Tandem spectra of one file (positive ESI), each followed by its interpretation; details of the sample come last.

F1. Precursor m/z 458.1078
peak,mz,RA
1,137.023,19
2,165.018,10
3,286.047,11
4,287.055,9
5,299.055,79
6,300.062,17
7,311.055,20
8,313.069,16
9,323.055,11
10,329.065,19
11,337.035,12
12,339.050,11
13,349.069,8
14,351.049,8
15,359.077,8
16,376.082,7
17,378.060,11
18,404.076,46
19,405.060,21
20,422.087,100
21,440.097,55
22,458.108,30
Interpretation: Likely formula C22H19NO10 ([M+H]+, ion C22H20NO10+). (p = 0.98). Collision energy 27.5.
Peaks: m/z 137.023 C7H5O3+ | m/z 165.018 C8H5O4+ | m/z 286.047 C15H10O6+• | m/z 287.055 C15H11O6+ | m/z 299.055 C16H11O6+ | m/z 311.055 C17H11O6+ | m/z 323.055 C18H11O6+ | m/z 339.050 C18H11O7+ | m/z 359.077 C18H15O8+ | m/z 376.082 C21H14NO6+ | m/z 378.060 C17H14O10+• | m/z 440.097 C22H18NO9+ | m/z 458.108 precursor

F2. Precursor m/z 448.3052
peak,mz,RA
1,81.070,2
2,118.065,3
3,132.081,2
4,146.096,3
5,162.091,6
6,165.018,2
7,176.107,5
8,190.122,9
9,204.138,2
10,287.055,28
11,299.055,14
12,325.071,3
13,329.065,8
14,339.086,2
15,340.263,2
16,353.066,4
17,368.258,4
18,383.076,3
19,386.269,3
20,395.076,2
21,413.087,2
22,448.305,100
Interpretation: Ion formula probably C26H42NO5+. This spectrum alone may not be enough to confirm it. Collision energy 27.5.

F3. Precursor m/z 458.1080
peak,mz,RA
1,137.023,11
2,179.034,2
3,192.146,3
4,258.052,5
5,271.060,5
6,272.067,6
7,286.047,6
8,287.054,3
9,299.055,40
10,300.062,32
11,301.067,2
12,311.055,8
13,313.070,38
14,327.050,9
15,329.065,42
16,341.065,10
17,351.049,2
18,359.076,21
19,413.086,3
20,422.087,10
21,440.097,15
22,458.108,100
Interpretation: Likely formula C22H19NO10 ([M+H]+, ion C22H20NO10+). (p = 0.98). Collision energy 27.5.
Peaks: m/z 137.023 C7H5O3+ | m/z 179.034 C9H7O4+ | m/z 258.052 C14H10O5+• | m/z 286.047 C15H10O6+• | m/z 299.055 C16H11O6+ | m/z 311.055 C17H11O6+ | m/z 313.070 C17H13O6+ | m/z 341.065 C18H13O7+ | m/z 422.087 C22H16NO8+ | m/z 440.097 C22H18NO9+ | m/z 458.108 precursor

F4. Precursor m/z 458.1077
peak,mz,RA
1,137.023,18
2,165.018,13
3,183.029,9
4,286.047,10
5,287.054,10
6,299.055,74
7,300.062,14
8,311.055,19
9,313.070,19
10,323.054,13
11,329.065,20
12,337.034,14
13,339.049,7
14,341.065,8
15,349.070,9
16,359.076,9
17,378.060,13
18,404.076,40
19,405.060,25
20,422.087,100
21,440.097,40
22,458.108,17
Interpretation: Likely formula C22H19NO10 ([M+H]+, ion C22H20NO10+). Collision energy 27.5.

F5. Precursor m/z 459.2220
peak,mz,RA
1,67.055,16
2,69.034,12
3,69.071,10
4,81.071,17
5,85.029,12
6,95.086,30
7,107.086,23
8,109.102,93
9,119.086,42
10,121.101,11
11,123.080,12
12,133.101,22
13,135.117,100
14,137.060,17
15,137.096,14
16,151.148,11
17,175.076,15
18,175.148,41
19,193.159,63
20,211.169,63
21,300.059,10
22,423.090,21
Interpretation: Tentatively CC1=CC(=O)CC(C)(C)C1CCC(C)OC1OC(COC(=O)CC(=O)O)C(O)C(O)C1O or a related isomer (C22H34O10, [M+H]+). Likely class: Fatty Acyls. (p = 0.67). Collision energy 27.5.
Peaks: m/z 67.055 C5H7+ | m/z 69.034 C4H5O+ | m/z 69.071 C5H9+ | m/z 81.071 C6H9+ | m/z 85.029 C4H5O2+ | m/z 95.086 C7H11+ | m/z 107.086 C8H11+ | m/z 109.102 C8H13+ | m/z 119.086 C9H11+ | m/z 121.101 C9H13+ | m/z 123.080 C8H11O+ | m/z 133.101 C10H13+ | m/z 135.117 C10H15+ | m/z 137.060 C8H9O2+ | m/z 137.096 C9H13O+ | m/z 151.148 C11H19+ | m/z 175.076 C11H11O2+ | m/z 175.148 C13H19+ | m/z 193.159 C13H21O+ | m/z 211.169 C13H23O2+
Candidates for C22H34O10 [M+H]+, with the chance of each: CC1=CC(=O)CC(C)(C)C1CCC(C)OC1OC(COC(=O)CC(=O)O)C(O)C(O)C1O 67% | something else 33%

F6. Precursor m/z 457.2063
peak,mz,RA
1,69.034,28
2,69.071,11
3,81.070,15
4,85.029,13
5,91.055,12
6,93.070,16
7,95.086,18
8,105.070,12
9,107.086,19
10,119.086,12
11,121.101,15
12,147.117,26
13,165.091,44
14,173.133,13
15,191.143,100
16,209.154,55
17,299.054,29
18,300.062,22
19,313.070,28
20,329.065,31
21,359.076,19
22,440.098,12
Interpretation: Likely formula C22H32O10 ([M+H]+, ion C22H33O10+). (p = 0.84). Collision energy 27.5.
Peaks: m/z 69.034 C4H5O+ | m/z 69.071 C5H9+ | m/z 81.070 C6H9+ | m/z 85.029 C4H5O2+ | m/z 91.055 C7H7+ | m/z 93.070 C7H9+ | m/z 95.086 C7H11+ | m/z 105.070 C8H9+ | m/z 107.086 C8H11+ | m/z 119.086 C9H11+ | m/z 121.101 C9H13+ | m/z 147.117 C11H15+ | m/z 165.091 C10H13O2+ | m/z 173.133 C13H17+ | m/z 191.143 C13H19O+ | m/z 209.154 C13H21O2+
Candidates for C22H32O10 [M+H]+, with the chance of each: CC1=CC(=O)CC(C)(C)C1C=CC(C)OC1OC(COC(=O)CC(=O)O)C(O)C(O)C1O (in silico) 19% | something else 81%

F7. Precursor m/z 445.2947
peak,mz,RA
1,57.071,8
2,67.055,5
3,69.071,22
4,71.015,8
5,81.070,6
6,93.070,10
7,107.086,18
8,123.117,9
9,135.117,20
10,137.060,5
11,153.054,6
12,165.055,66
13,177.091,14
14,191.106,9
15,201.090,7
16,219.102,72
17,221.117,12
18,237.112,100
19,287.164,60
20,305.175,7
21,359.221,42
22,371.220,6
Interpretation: Tentatively C=C(C)C1CCC(C)(O)C1CC1=C(O)C(C)(CC=C(C)C)C(=O)C(C(=O)C(C)CC)=C1O or a related isomer (C27H40O5, [M+H]+). (p = 0.50). Collision energy 27.5.
Peaks: m/z 57.071 C4H9+ | m/z 67.055 C5H7+ | m/z 69.071 C5H9+ | m/z 81.070 C6H9+ | m/z 93.070 C7H9+ | m/z 107.086 C8H11+ | m/z 123.117 C9H15+ | m/z 135.117 C10H15+ | m/z 137.060 C8H9O2+ | m/z 153.054 C8H9O3+ | m/z 165.055 C9H9O3+ | m/z 177.091 C11H13O2+ | m/z 191.106 C12H15O2+ | m/z 219.102 C13H15O3+ | m/z 221.117 C13H17O3+ | m/z 237.112 C13H17O4+ | m/z 287.164 C18H23O3+ | m/z 305.175 C18H25O4+ | m/z 359.221 C22H31O4+
Candidates for C27H40O5 [M+H]+, with the chance of each: C=C(C)C1CCC(C)(O)C1CC1=C(O)C(C)(CC=C(C)C)C(=O)C(C(=O)C(C)CC)=C1O 20% | CCC(C)C(=O)C1=C(O)C2=C(OC(C)(C)C3CCC(C)(O)C3C2)C(C)(CC=C(C)C)C1=O 10% | CCC(C)C(=O)C1=C(O)C(C)=C2OC(C(C)(O)CCC=C(C)C)CC2(CC=C(C)C)C1=O 4% | C=C(C)C1CCC(C)(O)C1CC1=C(O)C(C)(CC=C(C)C)C(=O)C(C(=O)CC(C)C)=C1O 4% | something else 62%

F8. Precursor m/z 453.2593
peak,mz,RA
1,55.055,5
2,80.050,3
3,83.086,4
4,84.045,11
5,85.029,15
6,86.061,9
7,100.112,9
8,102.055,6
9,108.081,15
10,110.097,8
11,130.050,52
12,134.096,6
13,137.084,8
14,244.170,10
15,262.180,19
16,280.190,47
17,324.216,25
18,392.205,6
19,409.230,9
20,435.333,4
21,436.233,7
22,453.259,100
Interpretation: Mass differences fit NH3 to 436.233. By mass alone: 134.096 C9H12N+, 130.050 C5H8NO3+, 110.097 C7H12N+, 108.081 C7H10N+, 102.055 C4H8NO2+, 100.112 C6H14N+, 86.061 C4H8NO+, 85.029 C4H5O2+, 84.045 C4H6NO+, 83.086 C6H11+. Commonly read as 84.045 (glutamate or glutamine fragment), though other structures fit. Formula: undetermined. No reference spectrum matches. Collision energy 27.5.

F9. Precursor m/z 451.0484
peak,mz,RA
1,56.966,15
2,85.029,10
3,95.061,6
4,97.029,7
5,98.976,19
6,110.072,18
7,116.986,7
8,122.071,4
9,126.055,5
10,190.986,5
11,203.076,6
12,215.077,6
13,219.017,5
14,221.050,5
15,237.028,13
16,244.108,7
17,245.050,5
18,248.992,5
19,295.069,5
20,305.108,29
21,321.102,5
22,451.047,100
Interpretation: By mass alone: 126.055 C6H8NO2+, 122.071 C6H8N3+, 110.072 C5H8N3+, 97.029 C5H5O2+, 95.061 C5H7N2+. Commonly read as 110.072 (histidine immonium), though other structures fit. Formula: undetermined. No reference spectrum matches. Collision energy 27.5.

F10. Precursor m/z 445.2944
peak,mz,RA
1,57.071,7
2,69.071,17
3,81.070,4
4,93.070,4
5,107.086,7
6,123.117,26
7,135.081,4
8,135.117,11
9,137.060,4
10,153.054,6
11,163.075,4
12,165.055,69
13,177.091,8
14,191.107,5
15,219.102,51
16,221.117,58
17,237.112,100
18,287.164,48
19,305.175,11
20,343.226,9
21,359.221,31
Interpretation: Tentatively C=C(C)C1CCC(C)(O)C1CC1=C(O)C(C)(CC=C(C)C)C(=O)C(C(=O)C(C)CC)=C1O or a related isomer (C27H40O5, [M+H]+). (p = 0.50). Collision energy 27.5.
Peaks: m/z 57.071 C4H9+ | m/z 69.071 C5H9+ | m/z 81.070 C6H9+ | m/z 93.070 C7H9+ | m/z 107.086 C8H11+ | m/z 123.117 C9H15+ | m/z 135.081 C9H11O+ | m/z 135.117 C10H15+ | m/z 137.060 C8H9O2+ | m/z 153.054 C8H9O3+ | m/z 165.055 C9H9O3+ | m/z 177.091 C11H13O2+ | m/z 191.107 C12H15O2+ | m/z 219.102 C13H15O3+ | m/z 221.117 C13H17O3+ | m/z 237.112 C13H17O4+ | m/z 287.164 C18H23O3+ | m/z 305.175 C18H25O4+
Candidates for C27H40O5 [M+H]+, with the chance of each: C=C(C)C1CCC(C)(O)C1CC1=C(O)C(C)(CC=C(C)C)C(=O)C(C(=O)C(C)CC)=C1O 20% | CCC(C)C(=O)C1=C(O)C2=C(OC(C)(C)C3CCC(C)(O)C3C2)C(C)(CC=C(C)C)C1=O 10% | CCC(C)C(=O)C1=C(O)C(C)=C2OC(C(C)(O)CCC=C(C)C)CC2(CC=C(C)C)C1=O 4% | C=C(C)C1CCC(C)(O)C1CC1=C(O)C(C)(CC=C(C)C)C(=O)C(C(=O)CC(C)C)=C1O 4% | something else 62%

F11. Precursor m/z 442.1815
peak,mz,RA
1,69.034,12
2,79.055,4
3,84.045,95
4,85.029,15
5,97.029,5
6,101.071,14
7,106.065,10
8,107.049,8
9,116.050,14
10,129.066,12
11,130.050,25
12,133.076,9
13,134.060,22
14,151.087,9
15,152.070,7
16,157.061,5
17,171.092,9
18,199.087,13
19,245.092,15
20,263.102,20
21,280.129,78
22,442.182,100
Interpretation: Mass differences fit C6H10O5 to 280.129. By mass alone: 171.092 C11H11N2+, 157.061 C6H9N2O3+, 151.087 C8H11N2O+, 134.060 C8H8NO+, 133.076 C8H9N2+, 130.050 C5H8NO3+, 129.066 C5H9N2O2+, 116.050 C8H6N+, 107.049 C7H7O+, 106.065 C7H8N+, 101.071 C4H9N2O+, 97.029 C5H5O2+, 85.029 C4H5O2+, 84.045 C4H6NO+. Commonly read as 84.045 (glutamate or glutamine fragment), though other structures fit. Formula: undetermined. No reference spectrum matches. Collision energy 27.5.

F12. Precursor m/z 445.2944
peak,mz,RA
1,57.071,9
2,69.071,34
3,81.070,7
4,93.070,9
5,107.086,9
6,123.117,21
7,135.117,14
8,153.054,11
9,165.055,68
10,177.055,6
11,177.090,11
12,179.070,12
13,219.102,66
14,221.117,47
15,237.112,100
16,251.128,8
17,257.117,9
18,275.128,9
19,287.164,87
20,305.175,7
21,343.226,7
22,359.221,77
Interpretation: Tentatively C=C(C)C1CCC(C)(O)C1CC1=C(O)C(C)(CC=C(C)C)C(=O)C(C(=O)C(C)CC)=C1O or a related isomer (C27H40O5, [M+H]+). (p = 0.50). Collision energy 27.5.
Peaks: m/z 57.071 C4H9+ | m/z 69.071 C5H9+ | m/z 81.070 C6H9+ | m/z 93.070 C7H9+ | m/z 107.086 C8H11+ | m/z 123.117 C9H15+ | m/z 135.117 C10H15+ | m/z 153.054 C8H9O3+ | m/z 165.055 C9H9O3+ | m/z 177.055 C10H9O3+ | m/z 179.070 C10H11O3+ | m/z 219.102 C13H15O3+ | m/z 221.117 C13H17O3+ | m/z 237.112 C13H17O4+ | m/z 251.128 C14H19O4+ | m/z 275.128 C16H19O4+ | m/z 305.175 C18H25O4+ | m/z 359.221 C22H31O4+
Candidates for C27H40O5 [M+H]+, with the chance of each: C=C(C)C1CCC(C)(O)C1CC1=C(O)C(C)(CC=C(C)C)C(=O)C(C(=O)C(C)CC)=C1O 20% | CCC(C)C(=O)C1=C(O)C2=C(OC(C)(C)C3CCC(C)(O)C3C2)C(C)(CC=C(C)C)C1=O 10% | CCC(C)C(=O)C1=C(O)C(C)=C2OC(C(C)(O)CCC=C(C)C)CC2(CC=C(C)C)C1=O 4% | C=C(C)C1CCC(C)(O)C1CC1=C(O)C(C)(CC=C(C)C)C(=O)C(C(=O)CC(C)C)=C1O 4% | something else 62%

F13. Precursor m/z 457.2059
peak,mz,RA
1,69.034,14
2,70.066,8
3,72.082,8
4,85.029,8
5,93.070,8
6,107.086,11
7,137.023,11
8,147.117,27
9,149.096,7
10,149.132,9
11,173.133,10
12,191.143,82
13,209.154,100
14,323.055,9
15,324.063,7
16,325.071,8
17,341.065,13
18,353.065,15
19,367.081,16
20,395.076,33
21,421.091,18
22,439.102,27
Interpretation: Likely formula C22H32O10 ([M+H]+, ion C22H33O10+). (p = 0.80). Collision energy 27.5.
Peaks: m/z 69.034 C4H5O+ | m/z 85.029 C4H5O2+ | m/z 93.070 C7H9+ | m/z 107.086 C8H11+ | m/z 137.023 C7H5O3+ | m/z 147.117 C11H15+ | m/z 149.096 C10H13O+ | m/z 149.132 C11H17+ | m/z 173.133 C13H17+ | m/z 191.143 C13H19O+ | m/z 209.154 C13H21O2+

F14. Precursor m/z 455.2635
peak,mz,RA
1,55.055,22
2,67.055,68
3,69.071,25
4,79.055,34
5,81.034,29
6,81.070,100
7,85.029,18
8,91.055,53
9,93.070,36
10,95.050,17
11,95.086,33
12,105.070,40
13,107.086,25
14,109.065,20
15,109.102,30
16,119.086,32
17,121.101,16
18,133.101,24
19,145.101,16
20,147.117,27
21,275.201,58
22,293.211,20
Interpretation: Ion formula probably C24H39O8+. (p = 0.78). Collision energy 27.5.
Peaks: m/z 55.055 C4H7+ | m/z 67.055 C5H7+ | m/z 69.071 C5H9+ | m/z 79.055 C6H7+ | m/z 81.034 C5H5O+ | m/z 81.070 C6H9+ | m/z 85.029 C4H5O2+ | m/z 91.055 C7H7+ | m/z 93.070 C7H9+ | m/z 95.050 C6H7O+ | m/z 95.086 C7H11+ | m/z 105.070 C8H9+ | m/z 107.086 C8H11+ | m/z 109.065 C7H9O+ | m/z 109.102 C8H13+ | m/z 119.086 C9H11+ | m/z 121.101 C9H13+ | m/z 133.101 C10H13+ | m/z 145.101 C11H13+ | m/z 147.117 C11H15+ | m/z 275.201 C18H27O2+ | m/z 293.211 C18H29O3+

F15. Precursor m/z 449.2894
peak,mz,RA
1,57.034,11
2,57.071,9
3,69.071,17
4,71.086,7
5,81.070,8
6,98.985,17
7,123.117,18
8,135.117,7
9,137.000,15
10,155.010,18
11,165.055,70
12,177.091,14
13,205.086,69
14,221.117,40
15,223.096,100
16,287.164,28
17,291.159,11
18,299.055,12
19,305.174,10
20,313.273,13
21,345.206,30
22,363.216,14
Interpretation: Likely formula C26H40O6 ([M+H]+, ion C26H41O6+). (p = 0.81). Collision energy 27.5.
Peaks: m/z 57.034 C3H5O+ | m/z 57.071 C4H9+ | m/z 69.071 C5H9+ | m/z 71.086 C5H11+ | m/z 81.070 C6H9+ | m/z 123.117 C9H15+ | m/z 135.117 C10H15+ | m/z 165.055 C9H9O3+ | m/z 177.091 C11H13O2+ | m/z 205.086 C12H13O3+ | m/z 221.117 C13H17O3+ | m/z 223.096 C12H15O4+ | m/z 287.164 C18H23O3+ | m/z 345.206 C21H29O4+

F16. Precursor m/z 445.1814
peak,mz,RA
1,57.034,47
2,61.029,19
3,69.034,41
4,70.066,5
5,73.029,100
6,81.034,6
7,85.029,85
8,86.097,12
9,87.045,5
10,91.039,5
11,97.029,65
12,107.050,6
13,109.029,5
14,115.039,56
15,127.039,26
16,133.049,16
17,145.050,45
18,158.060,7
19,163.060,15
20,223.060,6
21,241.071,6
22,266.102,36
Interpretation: Tentatively Vicianin, N#CC(OC1OC(COC2OCC(O)C(O)C2O)C(O)C(O)C1O)c1ccccc1 or a related isomer (C19H25NO10, [M+NH4]+). (p = 0.51). Collision energy 27.5.
Peaks: m/z 57.034 C3H5O+ | m/z 61.029 C2H5O2+ | m/z 69.034 C4H5O+ | m/z 70.066 C4H8N+ | m/z 73.029 C3H5O2+ | m/z 81.034 C5H5O+ | m/z 85.029 C4H5O2+ | m/z 86.097 C5H12N+ | m/z 87.045 C4H7O2+ | m/z 91.039 C3H7O3+ | m/z 97.029 C5H5O2+ | m/z 107.050 C7H7O+ | m/z 109.029 C6H5O2+ | m/z 115.039 C5H7O3+ | m/z 127.039 C6H7O3+ | m/z 133.049 C5H9O4+ | m/z 145.050 C6H9O4+ | m/z 158.060 C10H8NO+ | m/z 163.060 C6H11O5+ | m/z 223.060 C11H11O5+ | m/z 241.071 C11H13O6+ | m/z 266.102 C13H16NO5+
Candidates for C19H25NO10 [M+NH4]+, with the chance of each: Vicianin, N#CC(OC1OC(COC2OCC(O)C(O)C2O)C(O)C(O)C1O)c1ccccc1 38% | N#CCc1ccc(OC2OC(COC3OCC(O)C(O)C3O)C(O)C(O)C2O)cc1 (in silico) 4% | something else 58%

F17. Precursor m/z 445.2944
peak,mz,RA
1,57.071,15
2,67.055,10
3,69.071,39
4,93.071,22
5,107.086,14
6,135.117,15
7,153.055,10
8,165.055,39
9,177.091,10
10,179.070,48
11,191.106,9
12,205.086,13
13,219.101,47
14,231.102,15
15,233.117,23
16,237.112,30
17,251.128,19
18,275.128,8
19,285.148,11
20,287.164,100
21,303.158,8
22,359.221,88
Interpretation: Likely formula C27H40O5 ([M+H]+, ion C27H41O5+). (p = 0.81). Collision energy 27.5.
Peaks: m/z 57.071 C4H9+ | m/z 67.055 C5H7+ | m/z 69.071 C5H9+ | m/z 93.071 C7H9+ | m/z 107.086 C8H11+ | m/z 135.117 C10H15+ | m/z 153.055 C8H9O3+ | m/z 165.055 C9H9O3+ | m/z 177.091 C11H13O2+ | m/z 179.070 C10H11O3+ | m/z 191.106 C12H15O2+ | m/z 205.086 C12H13O3+ | m/z 219.101 C13H15O3+ | m/z 231.102 C14H15O3+ | m/z 233.117 C14H17O3+ | m/z 237.112 C13H17O4+ | m/z 251.128 C14H19O4+ | m/z 275.128 C16H19O4+ | m/z 287.164 C18H23O3+ | m/z 359.221 C22H31O4+
Candidates for C27H40O5 [M+H]+, with the chance of each: C=C(C)C1CCC(C)(O)C1CC1=C(O)C(C)(CC=C(C)C)C(=O)C(C(=O)C(C)CC)=C1O 19% | CCC(C)C(=O)C1=C(O)C2=C(OC(C)(C)C3CCC(C)(O)C3C2)C(C)(CC=C(C)C)C1=O 10% | CCC(C)C(=O)C1=C(O)C(C)=C2OC(C(C)(O)CCC=C(C)C)CC2(CC=C(C)C)C1=O 4% | C=C(C)C1CCC(C)(O)C1CC1=C(O)C(C)(CC=C(C)C)C(=O)C(C(=O)CC(C)C)=C1O 4% | something else 63%

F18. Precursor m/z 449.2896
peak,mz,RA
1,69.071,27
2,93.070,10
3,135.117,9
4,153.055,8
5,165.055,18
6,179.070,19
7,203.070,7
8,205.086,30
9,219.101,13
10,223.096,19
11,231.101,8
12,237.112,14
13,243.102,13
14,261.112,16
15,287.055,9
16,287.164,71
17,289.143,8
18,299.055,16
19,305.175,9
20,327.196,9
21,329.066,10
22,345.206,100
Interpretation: Likely formula C26H40O6 ([M+H]+, ion C26H41O6+). (p = 0.83). Collision energy 27.5.
Peaks: m/z 69.071 C5H9+ | m/z 93.070 C7H9+ | m/z 135.117 C10H15+ | m/z 153.055 C8H9O3+ | m/z 165.055 C9H9O3+ | m/z 179.070 C10H11O3+ | m/z 203.070 C12H11O3+ | m/z 205.086 C12H13O3+ | m/z 219.101 C13H15O3+ | m/z 223.096 C12H15O4+ | m/z 237.112 C13H17O4+ | m/z 243.102 C15H15O3+ | m/z 261.112 C15H17O4+ | m/z 287.164 C18H23O3+ | m/z 289.143 C17H21O4+ | m/z 305.175 C18H25O4+ | m/z 345.206 C21H29O4+

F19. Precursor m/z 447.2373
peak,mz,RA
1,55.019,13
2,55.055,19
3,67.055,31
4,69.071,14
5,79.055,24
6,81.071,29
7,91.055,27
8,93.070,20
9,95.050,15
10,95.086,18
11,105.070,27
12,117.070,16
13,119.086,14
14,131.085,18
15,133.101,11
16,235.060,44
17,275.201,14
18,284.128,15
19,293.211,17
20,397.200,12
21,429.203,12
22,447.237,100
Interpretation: Ion formula probably C25H35O7+. (p = 0.83). Collision energy 27.5.
Peaks: m/z 55.019 C3H3O+ | m/z 55.055 C4H7+ | m/z 67.055 C5H7+ | m/z 69.071 C5H9+ | m/z 79.055 C6H7+ | m/z 81.071 C6H9+ | m/z 91.055 C7H7+ | m/z 93.070 C7H9+ | m/z 95.050 C6H7O+ | m/z 95.086 C7H11+ | m/z 105.070 C8H9+ | m/z 117.070 C9H9+ | m/z 119.086 C9H11+ | m/z 131.085 C10H11+ | m/z 133.101 C10H13+ | m/z 235.060 C12H11O5+ | m/z 275.201 C18H27O2+ | m/z 447.237 precursor

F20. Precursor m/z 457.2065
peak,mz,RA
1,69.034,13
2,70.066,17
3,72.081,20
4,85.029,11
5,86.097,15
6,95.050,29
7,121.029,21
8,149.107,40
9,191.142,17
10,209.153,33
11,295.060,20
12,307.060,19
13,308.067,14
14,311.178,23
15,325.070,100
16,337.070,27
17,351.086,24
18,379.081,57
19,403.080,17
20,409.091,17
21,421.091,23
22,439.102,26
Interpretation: By mass alone: 95.050 C6H7O+, 86.097 C5H12N+, 85.029 C4H5O2+. Formula: undetermined. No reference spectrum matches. Collision energy 27.5.

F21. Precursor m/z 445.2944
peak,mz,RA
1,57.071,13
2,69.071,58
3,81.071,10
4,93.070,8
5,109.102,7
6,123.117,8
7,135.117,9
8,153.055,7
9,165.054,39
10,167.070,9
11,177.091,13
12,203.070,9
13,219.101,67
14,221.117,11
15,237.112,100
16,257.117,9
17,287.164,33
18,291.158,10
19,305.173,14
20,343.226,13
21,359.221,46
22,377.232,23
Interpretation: Tentatively C=C(C)C1CCC(C)(O)C1CC1=C(O)C(C)(CC=C(C)C)C(=O)C(C(=O)C(C)CC)=C1O or a related isomer (C27H40O5, [M+H]+). (p = 0.50). Collision energy 27.5.
Peaks: m/z 57.071 C4H9+ | m/z 69.071 C5H9+ | m/z 81.071 C6H9+ | m/z 93.070 C7H9+ | m/z 109.102 C8H13+ | m/z 123.117 C9H15+ | m/z 135.117 C10H15+ | m/z 153.055 C8H9O3+ | m/z 165.054 C9H9O3+ | m/z 167.070 C9H11O3+ | m/z 177.091 C11H13O2+ | m/z 203.070 C12H11O3+ | m/z 219.101 C13H15O3+ | m/z 221.117 C13H17O3+ | m/z 237.112 C13H17O4+ | m/z 287.164 C18H23O3+ | m/z 377.232 C22H33O5+
Candidates for C27H40O5 [M+H]+, with the chance of each: C=C(C)C1CCC(C)(O)C1CC1=C(O)C(C)(CC=C(C)C)C(=O)C(C(=O)C(C)CC)=C1O 19% | CCC(C)C(=O)C1=C(O)C2=C(OC(C)(C)C3CCC(C)(O)C3C2)C(C)(CC=C(C)C)C1=O 10% | CCC(C)C(=O)C1=C(O)C(C)=C2OC(C(C)(O)CCC=C(C)C)CC2(CC=C(C)C)C1=O 4% | C=C(C)C1CCC(C)(O)C1CC1=C(O)C(C)(CC=C(C)C)C(=O)C(C(=O)CC(C)C)=C1O 4% | something else 63%

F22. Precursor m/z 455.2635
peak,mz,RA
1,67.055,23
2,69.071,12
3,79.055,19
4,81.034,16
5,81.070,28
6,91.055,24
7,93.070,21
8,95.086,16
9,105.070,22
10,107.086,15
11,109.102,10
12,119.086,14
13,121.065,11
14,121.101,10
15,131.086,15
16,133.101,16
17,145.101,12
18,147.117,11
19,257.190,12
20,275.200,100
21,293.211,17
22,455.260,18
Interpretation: Ion formula probably C24H39O8+. (p = 0.78). Collision energy 27.5.
Peaks: m/z 67.055 C5H7+ | m/z 69.071 C5H9+ | m/z 79.055 C6H7+ | m/z 81.034 C5H5O+ | m/z 81.070 C6H9+ | m/z 91.055 C7H7+ | m/z 93.070 C7H9+ | m/z 95.086 C7H11+ | m/z 105.070 C8H9+ | m/z 107.086 C8H11+ | m/z 109.102 C8H13+ | m/z 119.086 C9H11+ | m/z 121.065 C8H9O+ | m/z 121.101 C9H13+ | m/z 131.086 C10H11+ | m/z 133.101 C10H13+ | m/z 145.101 C11H13+ | m/z 147.117 C11H15+ | m/z 257.190 C18H25O+ | m/z 275.200 C18H27O2+ | m/z 455.260 precursor

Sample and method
Source given for the study: Passiflora edulis
Mass spectrometer: Q Exactive
Dataset: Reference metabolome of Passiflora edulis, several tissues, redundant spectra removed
